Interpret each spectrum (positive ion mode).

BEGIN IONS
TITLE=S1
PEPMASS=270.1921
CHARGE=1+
211.1441 100 C11H19N2O2+
183.1490 45 C10H19N2O+
98.0600 40 C5H8NO+
270.1917 34 C12H24N5O2+ (precursor)
84.0809 21 C5H10N+
86.0963 20 C5H12N+
113.1073 19 C6H13N2+
112.0759 19 C6H10NO+
141.1023 18 C7H13N2O+
225.1601 18
70.0651 14 C4H8N+
197.1651 11 C11H21N2O+
166.1223 10 C10H16NO+
110.0607 10 C6H8NO+
END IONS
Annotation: [M+H]+ of C12H23N5O2; a weak lead is cyclo(L-Leu-Arg), CC(C)CC1NC(=O)C(CCCNC(=N)N)NC1=O or something close to it. Estimated probability 0.52. Retention time: 1.3 min. Collision energy 50.
Structure candidates for C12H23N5O2 [M+H]+, most likely first: cyclo(L-Leu-Arg), CC(C)CC1NC(=O)C(CCCNC(=N)N)NC1=O 44% | CCC(C)C1NC(=O)C(CCCNC(=N)N)NC1=O (in silico) 7% | not listed 49%

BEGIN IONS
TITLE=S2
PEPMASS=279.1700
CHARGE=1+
120.0807 100 C8H10N+
86.0964 23 C5H12N+
103.0541 7 C8H7+
END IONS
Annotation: [M+H]+ of C15H22N2O3; a weak lead is H-Phe-Leu-OH, CC(C)CC(NC(=O)C(N)Cc1ccccc1)C(=O)O or something close to it. Estimated probability 0.55. Retention time: 1.3 min. Collision energy 50.

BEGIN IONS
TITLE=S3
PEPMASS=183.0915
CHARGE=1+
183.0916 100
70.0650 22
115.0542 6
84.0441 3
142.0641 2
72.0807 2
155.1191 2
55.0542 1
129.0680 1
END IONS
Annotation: The ion is C12H11N2+. Retention time: 1.4 min. Collision energy 50.

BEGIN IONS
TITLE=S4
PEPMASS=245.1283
86.0963 100 C5H12N+
69.0698 7 C5H9+
181.0972 4 C9H13N2O2+
END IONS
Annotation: [M+H]+ of C14H16N2O2; a weak lead is cyclo(L-Phe-D-Pro), O=C1NC(Cc2ccccc2)C(=O)N2CCCC12 or something close to it. Estimated probability 0.64. The spectrum may be mixed. Retention time: 1.4 min. Collision energy 50.
Structure candidates for C14H16N2O2 [M+H]+, most likely first: cyclo(L-Phe-D-Pro), O=C1NC(Cc2ccccc2)C(=O)N2CCCC12 44% | not listed 56%

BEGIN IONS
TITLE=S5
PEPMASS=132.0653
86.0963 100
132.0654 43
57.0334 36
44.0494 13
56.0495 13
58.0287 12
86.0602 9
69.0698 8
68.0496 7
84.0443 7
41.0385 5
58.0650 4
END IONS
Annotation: The ion is C5H10NO3+. The spectrum may be mixed. Retention time: 1.4 min. Collision energy 50.

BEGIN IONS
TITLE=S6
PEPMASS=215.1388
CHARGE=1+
70.0650 100 C4H8N+
132.0658 8 C5H10NO3+
84.0444 5 C4H6NO+
86.0966 4 C5H12N+
56.0494 4 C3H6N+
END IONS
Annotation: Likely H-Pro-Val-OH, CC(C)C(NC(=O)C1CCCN1)C(=O)O or a close isomer (C10H18N2O3, [M+H]+). Estimated probability 0.78. Retention time: 1.4 min. Collision energy 50.
Structure candidates for C10H18N2O3 [M+H]+, most likely first: H-Pro-Val-OH, CC(C)C(NC(=O)C1CCCN1)C(=O)O 78% | not listed 22%

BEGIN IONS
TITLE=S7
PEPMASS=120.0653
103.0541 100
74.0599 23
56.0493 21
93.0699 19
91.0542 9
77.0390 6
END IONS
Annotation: The ion is C4H10NO3+. Retention time: 1.4 min. Collision energy 50.

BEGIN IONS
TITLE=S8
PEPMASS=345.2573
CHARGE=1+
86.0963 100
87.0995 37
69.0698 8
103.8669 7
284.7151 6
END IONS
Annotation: [M+H]+ of C17H33N3O4; a weak lead is Leu-Ile-Val, CCC(C)C(NC(=O)C(N)CC(C)C)C(=O)NC(C(=O)O)C(C)C or something close to it. What was isolated is the M+1 isotope of that ion. Estimated probability 0.51. Retention time: 1.4 min. Collision energy 50.

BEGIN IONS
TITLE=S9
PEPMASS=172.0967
56.0493 100 C3H6N+
142.0863 78 C7H12NO2+
172.0969 59 C8H14NO3+ (precursor)
126.1020 23
79.9581 20
END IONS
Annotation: Likely formula C8H13NO3 ([M+H]+, ion C8H14NO3+). Estimated probability 0.85. Retention time: 1.4 min. Collision energy 50.

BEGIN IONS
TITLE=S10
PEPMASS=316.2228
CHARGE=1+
72.0807 100 C4H10N+
171.1491 13 C9H19N2O+
86.0962 8 C5H12N+
55.0541 8 C4H7+
146.0604 5 C9H8NO+
END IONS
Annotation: Likely CC(C)C(N)C(=O)NC(C(=O)NC(C(=O)O)C(C)C)C(C)C or a close isomer (C15H29N3O4, [M+H]+). Likely class: Polypeptides. Estimated probability 0.77. Retention time: 1.4 min. Collision energy 50.
Structure candidates for C15H29N3O4 [M+H]+, most likely first: CC(C)C(N)C(=O)NC(C(=O)NC(C(=O)O)C(C)C)C(C)C 77% | not listed 23%

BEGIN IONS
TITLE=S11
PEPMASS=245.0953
86.0964 100 C5H12N+
69.0698 7 C5H9+
181.0977 4 C9H13N2O2+
END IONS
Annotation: Likely formula C10H16N2O3S ([M+H]+, ion C10H17N2O3S+). Estimated probability 0.76. The spectrum may be mixed. Retention time: 1.4 min. Collision energy 50.
Structure candidates for C10H16N2O3S [M+H]+, most likely first: Cyclo(L-Pro-OMet), C[S+]([O-])CCC1NC(=O)C2CCCN2C1=O 15% | not listed 85%

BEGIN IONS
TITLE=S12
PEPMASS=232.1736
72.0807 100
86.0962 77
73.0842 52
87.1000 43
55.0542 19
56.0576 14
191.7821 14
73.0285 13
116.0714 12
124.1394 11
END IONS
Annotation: [M+H]+ of C11H22N2O3; a weak lead is ValylIsoleucine, CCC(C)C(NC(=O)C(N)C(C)C)C(=O)O or something close to it. Likely class: Carboxylic acids and derivatives. What was isolated is the M+1 isotope of that ion. Estimated probability 0.51. Retention time: 1.4 min. Collision energy 50.

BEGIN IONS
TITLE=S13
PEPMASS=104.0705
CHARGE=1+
56.0494 100 C3H6N+
61.0105 63
58.0650 11 C3H8N+
45.0334 6 C2H5O+
71.0408 5
END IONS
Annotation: Likely formula C4H9NO2 ([M+H]+, ion C4H10NO2+). Estimated probability 0.85. Retention time: 1.4 min. Collision energy 50.
Structure candidates for C4H9NO2 [M+H]+, most likely first: (3-aminooxetan-3-yl)methanol, NC1(CO)COC1 11% | not listed 89%

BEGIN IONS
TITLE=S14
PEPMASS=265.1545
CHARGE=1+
120.0807 100 C8H10N+
72.0809 10 C4H10N+
103.0542 8 C8H7+
115.8560 4
END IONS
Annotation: Likely Phenylalanylvaline, CC(C)C(NC(=O)C(N)Cc1ccccc1)C(=O)O or a close isomer (C14H20N2O3, [M+H]+). Estimated probability 0.79. Retention time: 1.4 min. Collision energy 50.
Structure candidates for C14H20N2O3 [M+H]+, most likely first: Phenylalanylvaline, CC(C)C(NC(=O)C(N)Cc1ccccc1)C(=O)O 79% | not listed 21%

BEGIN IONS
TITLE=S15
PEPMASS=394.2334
136.0754 100 C8H10NO+
72.0808 72 C4H10N+
86.0963 38 C5H12N+
315.1857 20
159.1292 20
219.9291 18
244.7238 17
164.8548 15
END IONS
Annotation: [M+H]+ of C20H31N3O5; a weak lead is Tyr-Leu-Val, CC(C)CC(NC(=O)C(N)Cc1ccc(O)cc1)C(=O)NC(C(=O)O)C(C)C or something close to it. Estimated probability 0.50. Retention time: 1.4 min. Collision energy 50.

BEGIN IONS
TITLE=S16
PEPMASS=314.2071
70.0650 100 C4H8N+
169.1338 19 C9H17N2O+
72.0807 10 C4H10N+
END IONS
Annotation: [M+H]+ of C15H27N3O4; a weak lead is Pro-Val-Val, CC(C)C(NC(=O)C(NC(=O)C1CCCN1)C(C)C)C(=O)O or something close to it. Estimated probability 0.67. Retention time: 1.4 min. Collision energy 50.
Structure candidates for C15H27N3O4 [M+H]+, most likely first: Pro-Val-Val, CC(C)C(NC(=O)C(NC(=O)C1CCCN1)C(C)C)C(=O)O 67% | not listed 33%

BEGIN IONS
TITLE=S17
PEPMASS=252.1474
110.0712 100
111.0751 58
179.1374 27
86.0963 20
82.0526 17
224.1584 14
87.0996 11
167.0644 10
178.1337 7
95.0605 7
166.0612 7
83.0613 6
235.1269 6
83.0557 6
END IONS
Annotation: Fragments with one fitting formula: 110.0712 C5H8N3+, 95.0605 C5H7N2+, 86.0963 C5H12N+. Possible markers: 110.0712 (histidine immonium), 86.0963 (leucine or isoleucine immonium). Formula: undetermined. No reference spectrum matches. The spectrum may be mixed. Retention time: 1.4 min. Collision energy 50.

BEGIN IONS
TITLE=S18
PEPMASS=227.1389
86.0963 100 C5H12N+
70.0650 52 C4H8N+
69.0699 19 C5H9+
68.0495 15 C4H6N+
153.1385 15 C9H17N2+
181.1340 14 C10H17N2O+
82.0653 13 C5H8N+
199.0858 11
125.0709 10 C6H9N2O+
84.0442 8 C4H6NO+
181.0766 6
114.0549 6 C5H8NO2+
84.0803 6 C5H10N+
105.0698 6 C8H9+
END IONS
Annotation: Likely formula C11H18N2O3 ([M+H]+, ion C11H19N2O3+). Estimated probability 0.87. The spectrum may be mixed. Retention time: 1.4 min. Collision energy 50.
Structure candidates for C11H18N2O3 [M+H]+, most likely first: CCC(C)C1NC(=O)C2C(O)CCN2C1=O 8% | CCC(C)C1NC(=O)C2CCC(O)N2C1=O 5% | cyclo(2-Hydroxy-Pro-Leu), CC(C)CC1NC(=O)C2(O)CCCN2C1=O 4% | Staphyloamide A, CCC(C)C1NC(=O)C2(O)CCCN2C1=O 4% | CC(C)CC1NC(=O)C2C(O)CCN2C1=O 3% | not listed 76%

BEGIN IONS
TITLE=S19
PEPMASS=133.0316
61.0106 100 C2H5S+
87.0263 90 C4H7S+
133.0314 24 C5H9O2S+ (precursor)
44.9793 23 CHS+
87.0999 22
93.9681 16
85.0283 13 C4H5O2+
58.9952 13 C2H3S+
57.9880 12
57.0335 11 C3H5O+
END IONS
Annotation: Likely formula C5H8O2S ([M+H]+, ion C5H9O2S+). Estimated probability 0.72. Retention time: 1.4 min. Collision energy 50.
Structure candidates for C5H8O2S [M+H]+, most likely first: 3-methylsulfanyloxolan-2-one, CSC1CCOC1=O 19% | not listed 81%

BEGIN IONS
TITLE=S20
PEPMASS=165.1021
165.1024 100 C9H13N2O+ (precursor)
109.0761 13 C6H9N2+
120.0817 12 C8H10N+
73.9718 8
END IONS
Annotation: Best ion formula, uncertain: C9H13N2O+. Estimated probability 0.86. Retention time: 1.4 min. Collision energy 50.
Structure candidates, most likely first: 1-(2-amino-4-methylpyridin-1-ium-1-yl)propan-2-one, CC(=O)C[n+]1ccc(C)cc1N as [M]+ 30% | NC(=O)C(N)Cc1ccccc1 as [M+H]+ 7% | C=CC(O)c1cnc(C)c(C)n1 as [M+H]+ (in silico) 3% | not listed 60%

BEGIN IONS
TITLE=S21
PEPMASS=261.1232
70.0652 100 C4H8N+
107.0493 87 C7H7O+
120.0809 70 C8H10N+
136.0757 62 C8H10NO+
68.0495 35 C4H6N+
98.0600 31 C5H8NO+
197.1290 28
86.0963 25 C5H12N+
155.0821 24 C7H11N2O2+
119.0501 20
160.1132 19
56.0498 19 C3H6N+
86.9225 18
50.9657 16
END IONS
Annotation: Likely cyclo(tyrosyl-prolyl), O=C1NC(Cc2ccc(O)cc2)C(=O)N2CCCC12 or a close isomer (C14H16N2O3, [M+H]+). Estimated probability 0.89. Retention time: 1.4 min. Collision energy 50.
Structure candidates for C14H16N2O3 [M+H]+, most likely first: cyclo(tyrosyl-prolyl), O=C1NC(Cc2ccc(O)cc2)C(=O)N2CCCC12 89% | not listed 11%

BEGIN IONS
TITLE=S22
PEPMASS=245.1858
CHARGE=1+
86.0963 100 C5H12N+
69.0697 7 C5H9+
181.0973 4
END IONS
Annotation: [M+H]+ of C12H24N2O3; a weak lead is H-Leu-Ile-OH, CCC(C)C(NC(=O)C(N)CC(C)C)C(=O)O or something close to it. Estimated probability 0.58. Retention time: 1.4 min. Collision energy 50.

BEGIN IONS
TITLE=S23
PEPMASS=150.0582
56.0495 100 C3H6N+
61.0106 60 C2H5S+
104.0531 36 C4H10NS+
133.0316 24 C5H9O2S+
54.8932 10
73.0685 10
55.0808 10
END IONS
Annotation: Likely Methionine, CSCCC(N)C(=O)O (C5H11NO2S, [M+H]+). Estimated probability 0.89. Retention time: 1.4 min. Collision energy 50.
Structure candidates for C5H11NO2S [M+H]+, most likely first: Methionine, CSCCC(N)C(=O)O 89% | not listed 11%

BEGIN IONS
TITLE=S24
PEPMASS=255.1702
70.0651 100 C4H8N+
158.1171 21 C8H16NO2+
169.1874 9
238.8399 8
138.9917 8
234.8979 8
115.8886 8
END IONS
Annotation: Best ion formula, uncertain: C13H23N2O3+. Estimated probability 0.67. Retention time: 1.4 min. Collision energy 50.
Structure candidates for C13H22N2O3 [M+H]+, most likely first: O=C(O)C1CCC(CNC(=O)C2CCCN2)CC1 11% | not listed 89%

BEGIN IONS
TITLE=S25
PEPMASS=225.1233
84.0445 100 C4H6NO+
86.0963 86 C5H12N+
98.0597 30 C5H8NO+
84.0807 28 C5H10N+
END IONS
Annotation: Likely formula C11H16N2O3 ([M+H]+, ion C11H17N2O3+). Estimated probability 0.74. Retention time: 1.4 min. Collision energy 50.
Structure candidates for C11H18N2O4 [M+H-H2O]+, most likely first: Pyroglutamylleucine, CC(C)CC(NC(=O)C1CCC(=O)N1)C(=O)O 10% | not listed 90%

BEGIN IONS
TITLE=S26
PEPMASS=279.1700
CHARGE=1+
120.0807 100 C8H10N+
86.0963 22 C5H12N+
103.0542 9 C8H7+
END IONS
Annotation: [M+H]+ of C15H22N2O3; a weak lead is H-Phe-Leu-OH, CC(C)CC(NC(=O)C(N)Cc1ccccc1)C(=O)O or something close to it. Likely class: Carboxylic acids and derivatives. Estimated probability 0.55. Retention time: 1.4 min. Collision energy 50.

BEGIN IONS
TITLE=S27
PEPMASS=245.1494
86.0963 100 C5H12N+
69.0697 7 C5H9+
181.0970 4 C9H13N2O2+
END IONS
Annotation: Likely formula C11H20N2O4 ([M+H]+, ion C11H21N2O4+). Estimated probability 0.89. The spectrum may be mixed. Retention time: 1.4 min. Collision energy 50.

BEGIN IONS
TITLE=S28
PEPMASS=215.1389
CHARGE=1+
70.0650 100 C4H8N+
132.0657 9 C5H10NO3+
86.0969 5 C5H12N+
215.1396 5 C10H19N2O3+ (precursor)
84.0444 5 C4H6NO+
56.0494 4 C3H6N+
END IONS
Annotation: Likely H-Pro-Val-OH, CC(C)C(NC(=O)C1CCCN1)C(=O)O or a close isomer (C10H18N2O3, [M+H]+). Estimated probability 0.78. Retention time: 1.4 min. Collision energy 50.
Structure candidates for C10H18N2O3 [M+H]+, most likely first: H-Pro-Val-OH, CC(C)C(NC(=O)C1CCCN1)C(=O)O 78% | not listed 22%

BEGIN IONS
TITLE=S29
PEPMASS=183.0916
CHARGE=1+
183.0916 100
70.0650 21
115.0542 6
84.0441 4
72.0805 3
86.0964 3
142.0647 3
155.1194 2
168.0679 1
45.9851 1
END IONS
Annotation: The ion is C12H11N2+. Retention time: 1.4 min. Collision energy 50.

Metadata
Sample origin: Escherichia coli
Acquired on: Thermo Orbitrap Exploris 240
Sample: dose: 4x MIC; time: 4 h; material: culture supernatant; strain: clinical isolate
Study: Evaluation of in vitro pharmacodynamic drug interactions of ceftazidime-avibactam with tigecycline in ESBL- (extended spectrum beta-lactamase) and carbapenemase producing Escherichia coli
